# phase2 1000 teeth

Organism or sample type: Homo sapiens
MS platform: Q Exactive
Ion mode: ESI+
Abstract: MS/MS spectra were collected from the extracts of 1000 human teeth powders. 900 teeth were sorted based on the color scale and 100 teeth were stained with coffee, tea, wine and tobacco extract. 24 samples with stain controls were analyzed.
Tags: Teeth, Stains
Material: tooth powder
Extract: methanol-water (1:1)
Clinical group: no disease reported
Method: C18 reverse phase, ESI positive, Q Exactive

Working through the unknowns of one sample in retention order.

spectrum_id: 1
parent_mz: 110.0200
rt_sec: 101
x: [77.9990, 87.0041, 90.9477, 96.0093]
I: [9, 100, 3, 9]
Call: Reads as magnesium adduct ion (MgC2H4N3O+). A better scan would help confirm this.

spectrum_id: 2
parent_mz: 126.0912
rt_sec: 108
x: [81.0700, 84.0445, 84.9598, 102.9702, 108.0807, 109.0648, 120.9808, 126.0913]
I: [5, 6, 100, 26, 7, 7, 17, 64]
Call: The ion is C7H12NO+. Much of the strong signal is not assigned to this ion.

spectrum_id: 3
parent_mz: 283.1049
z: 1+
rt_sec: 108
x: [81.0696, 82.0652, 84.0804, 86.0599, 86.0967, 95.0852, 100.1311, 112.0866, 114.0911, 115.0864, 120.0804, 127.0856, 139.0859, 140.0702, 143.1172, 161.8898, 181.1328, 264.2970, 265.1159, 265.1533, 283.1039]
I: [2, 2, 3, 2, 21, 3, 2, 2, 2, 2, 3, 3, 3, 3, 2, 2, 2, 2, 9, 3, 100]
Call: [M+Na]+ of C14H16N2O3; a weak lead is cyclo(-L-Phe-D-6-Hyp), O=C1C(Cc2ccccc2)N=C(O)C2(O)CCCN12 or something close to it. This ion alone may not settle the call.
Peak formulas, by exact mass: 81.0696 = C6H9+; 82.0652 = C5H8N+; 84.0804 = C5H10N+; 86.0599 = C4H8NO+; 86.0967 = C5H12N+; 95.0852 = C7H11+; 114.0911 = C6H12NO+; 115.0864 = C5H11N2O+; 120.0804 = C8H10N+; 127.0856 = C6H11N2O+; 139.0859 = C7H11N2O+; 140.0702 = C7H10NO2+; 283.1039 = C14H16N2NaO3+ precursor
